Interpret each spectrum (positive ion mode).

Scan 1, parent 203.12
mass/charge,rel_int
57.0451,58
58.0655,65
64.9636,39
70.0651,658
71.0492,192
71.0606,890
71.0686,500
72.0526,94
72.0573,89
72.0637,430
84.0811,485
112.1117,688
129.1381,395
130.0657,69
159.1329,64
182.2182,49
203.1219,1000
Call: Low-mass fragments fit 112.1117 C7H14N+, 84.0811 C5H10N+, 71.0606 C3H7N2+, 71.0492 C4H7O+, 70.0651 C4H8N+. Often a marker: 84.0811 (lysine or pipecolate immonium), 70.0651 (proline immonium); isomers are possible. Formula: undetermined. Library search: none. It comes off at 571 s.

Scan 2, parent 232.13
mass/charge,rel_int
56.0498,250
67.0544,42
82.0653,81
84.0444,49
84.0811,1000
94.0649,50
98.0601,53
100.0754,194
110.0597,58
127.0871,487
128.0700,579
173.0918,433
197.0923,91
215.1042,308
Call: Low-mass fragments fit 173.0918 C7H13N2O3+, 127.0871 C6H11N2O+, 100.0754 C5H10NO+, 84.0811 C5H10N+, 56.0498 C3H6N+. Often a marker: 84.0811 (lysine or pipecolate immonium); isomers are possible. Formula: undetermined. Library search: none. It comes off at 564 s.

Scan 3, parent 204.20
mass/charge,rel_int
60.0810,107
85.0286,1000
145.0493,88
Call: Formula: undetermined. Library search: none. It comes off at 570 s.

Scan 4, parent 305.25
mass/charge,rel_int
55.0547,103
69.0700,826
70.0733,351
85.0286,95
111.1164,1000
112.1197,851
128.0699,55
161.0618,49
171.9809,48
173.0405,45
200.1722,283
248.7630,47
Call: Low-mass fragments fit 85.0286 C4H5O2+, 69.0700 C5H9+, 55.0547 C4H7+. Formula: undetermined. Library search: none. It comes off at 566 s.

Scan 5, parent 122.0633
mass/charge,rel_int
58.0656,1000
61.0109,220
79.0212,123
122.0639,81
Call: Low-mass fragments fit 58.0656 C3H8N+. Formula: undetermined. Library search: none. It comes off at 570 s.

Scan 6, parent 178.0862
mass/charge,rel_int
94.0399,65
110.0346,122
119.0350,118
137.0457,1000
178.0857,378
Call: Low-mass fragments fit 137.0457 C5H5N4O+, 119.0350 C5H3N4+, 110.0346 C4H4N3O+. Formula: undetermined. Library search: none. It comes off at 561 s.

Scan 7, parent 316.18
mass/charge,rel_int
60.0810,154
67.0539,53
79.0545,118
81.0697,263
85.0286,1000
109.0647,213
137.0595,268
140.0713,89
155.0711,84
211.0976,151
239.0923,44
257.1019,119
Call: Low-mass fragments fit 109.0647 C7H9O+, 85.0286 C4H5O2+, 81.0697 C6H9+, 79.0545 C6H7+, 60.0810 C3H10N+. Often a marker: 85.0286 (the acylcarnitine marker); isomers are possible. Formula: undetermined. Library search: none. It comes off at 563 s.

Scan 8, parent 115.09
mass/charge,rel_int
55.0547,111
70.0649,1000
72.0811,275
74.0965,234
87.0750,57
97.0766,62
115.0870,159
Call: Formula: undetermined. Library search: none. It comes off at 565 s.

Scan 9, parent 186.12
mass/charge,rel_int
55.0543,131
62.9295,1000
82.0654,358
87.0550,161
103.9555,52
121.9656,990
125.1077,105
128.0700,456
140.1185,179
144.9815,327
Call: Low-mass fragments fit 125.1077 C7H13N2+. Formula: undetermined. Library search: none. It comes off at 563 s.

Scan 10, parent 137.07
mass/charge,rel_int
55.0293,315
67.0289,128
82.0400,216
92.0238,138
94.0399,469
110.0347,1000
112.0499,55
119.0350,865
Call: Low-mass fragments fit 94.0399 C4H4N3+, 82.0400 C3H4N3+, 67.0289 C3H3N2+, 55.0293 C2H3N2+. Formula: undetermined. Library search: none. It comes off at 569 s.

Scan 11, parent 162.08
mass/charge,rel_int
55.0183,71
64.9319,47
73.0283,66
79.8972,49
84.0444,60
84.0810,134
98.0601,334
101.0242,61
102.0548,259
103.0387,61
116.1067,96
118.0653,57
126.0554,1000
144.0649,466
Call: Low-mass fragments fit 118.0653 C8H8N+, 116.1067 C6H14NO+, 84.0810 C5H10N+. Formula: undetermined. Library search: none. It comes off at 567 s.

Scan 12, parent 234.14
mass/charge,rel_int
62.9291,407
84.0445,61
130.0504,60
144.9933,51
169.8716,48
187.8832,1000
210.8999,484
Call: Formula: undetermined. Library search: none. It comes off at 569 s.

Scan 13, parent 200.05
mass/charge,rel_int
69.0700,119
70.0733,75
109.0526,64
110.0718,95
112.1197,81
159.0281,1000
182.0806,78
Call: Low-mass fragments fit 110.0718 C5H8N3+, 69.0700 C5H9+. Formula: undetermined. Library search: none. It comes off at 565 s.

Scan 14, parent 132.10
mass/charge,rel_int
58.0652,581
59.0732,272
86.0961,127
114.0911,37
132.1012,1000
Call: Low-mass fragments fit 114.0911 C6H12NO+, 86.0961 C5H12N+, 58.0652 C3H8N+. Often a marker: 86.0961 (leucine or isoleucine immonium); isomers are possible. Formula: undetermined. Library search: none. It comes off at 564 s.

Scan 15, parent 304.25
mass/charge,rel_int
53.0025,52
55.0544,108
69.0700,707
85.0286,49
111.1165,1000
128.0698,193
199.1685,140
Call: Low-mass fragments fit 111.1165 C8H15+, 69.0700 C5H9+, 55.0544 C4H7+. Formula: undetermined. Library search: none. It comes off at 562 s.

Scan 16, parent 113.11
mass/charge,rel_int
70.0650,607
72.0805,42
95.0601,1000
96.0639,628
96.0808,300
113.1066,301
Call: Formula: undetermined. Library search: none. It comes off at 562 s.

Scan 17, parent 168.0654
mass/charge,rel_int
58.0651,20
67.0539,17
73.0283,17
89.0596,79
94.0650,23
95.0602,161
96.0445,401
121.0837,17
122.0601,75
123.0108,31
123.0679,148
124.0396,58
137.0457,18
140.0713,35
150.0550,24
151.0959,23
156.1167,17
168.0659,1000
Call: Low-mass fragments fit 124.0396 C6H6NO2+, 122.0601 C7H8NO+, 96.0445 C5H6NO+, 95.0602 C5H7N2+, 89.0596 C4H9O2+. Often a marker: 89.0596 (polyethylene glycol unit); isomers are possible. Formula: undetermined. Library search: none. It comes off at 563 s.

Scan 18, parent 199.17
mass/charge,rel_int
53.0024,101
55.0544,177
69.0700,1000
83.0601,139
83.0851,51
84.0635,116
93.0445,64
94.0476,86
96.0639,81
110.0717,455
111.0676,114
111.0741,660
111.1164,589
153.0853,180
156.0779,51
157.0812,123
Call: Low-mass fragments fit 111.1164 C8H15+, 83.0851 C6H11+, 69.0700 C5H9+, 55.0544 C4H7+. Formula: undetermined. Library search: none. It comes off at 565 s.

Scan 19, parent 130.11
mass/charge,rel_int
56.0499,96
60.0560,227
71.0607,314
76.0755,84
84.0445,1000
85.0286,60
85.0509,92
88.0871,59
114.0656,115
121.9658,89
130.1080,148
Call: Low-mass fragments fit 88.0871 C3H10N3+, 76.0755 C3H10NO+, 71.0607 C3H7N2+, 56.0499 C3H6N+. Formula: undetermined. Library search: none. It comes off at 571 s.

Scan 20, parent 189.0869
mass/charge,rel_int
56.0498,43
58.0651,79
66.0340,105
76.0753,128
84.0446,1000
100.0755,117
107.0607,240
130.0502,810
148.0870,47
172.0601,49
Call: Low-mass fragments fit 130.0502 C5H8NO3+, 100.0755 C5H10NO+, 84.0446 C4H6NO+, 76.0753 C3H10NO+, 66.0340 C4H4N+. Often a marker: 84.0446 (glutamate or glutamine fragment); isomers are possible. Formula: undetermined. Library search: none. It comes off at 562 s.

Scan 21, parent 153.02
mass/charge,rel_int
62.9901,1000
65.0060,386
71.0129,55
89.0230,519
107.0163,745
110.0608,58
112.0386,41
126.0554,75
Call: Low-mass fragments fit 89.0230 C3H5O3+, 71.0129 C3H3O2+. Formula: undetermined. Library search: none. It comes off at 567 s.

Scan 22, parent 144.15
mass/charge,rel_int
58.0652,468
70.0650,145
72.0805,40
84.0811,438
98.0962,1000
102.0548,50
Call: Low-mass fragments fit 98.0962 C6H12N+, 84.0811 C5H10N+, 70.0650 C4H8N+, 58.0652 C3H8N+. Often a marker: 84.0811 (lysine or pipecolate immonium); isomers are possible. Formula: undetermined. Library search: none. It comes off at 570 s.

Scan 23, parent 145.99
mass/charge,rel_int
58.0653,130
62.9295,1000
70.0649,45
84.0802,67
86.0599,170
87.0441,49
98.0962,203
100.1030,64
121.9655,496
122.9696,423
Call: Reads as inorganic or metal-containing ion. (p = 0.80). It comes off at 571 s.

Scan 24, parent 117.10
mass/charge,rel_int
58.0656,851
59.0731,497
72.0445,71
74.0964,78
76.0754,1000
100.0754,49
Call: Low-mass fragments fit 76.0754 C3H10NO+. Formula: undetermined. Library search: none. It comes off at 568 s.

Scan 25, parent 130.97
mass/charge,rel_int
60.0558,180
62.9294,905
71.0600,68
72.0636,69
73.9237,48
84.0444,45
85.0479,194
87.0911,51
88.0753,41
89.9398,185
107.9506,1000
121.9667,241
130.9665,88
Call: Reads as inorganic or metal-containing ion. (p = 0.80). It comes off at 568 s.

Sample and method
Organism or sample type: Homo sapiens
Mass spectrometer: Q Exactive
Preparation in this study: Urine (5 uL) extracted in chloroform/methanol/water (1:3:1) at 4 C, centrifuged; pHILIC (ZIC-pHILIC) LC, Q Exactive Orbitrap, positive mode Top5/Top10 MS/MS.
Sample metadata: material: urine; extract: chloroform/methanol/water (1:3:1); smoking: NonSmoker; method: pHILIC, Q Exactive, positive mode MS/MS; clinical group: resistant hypertension patients
Title: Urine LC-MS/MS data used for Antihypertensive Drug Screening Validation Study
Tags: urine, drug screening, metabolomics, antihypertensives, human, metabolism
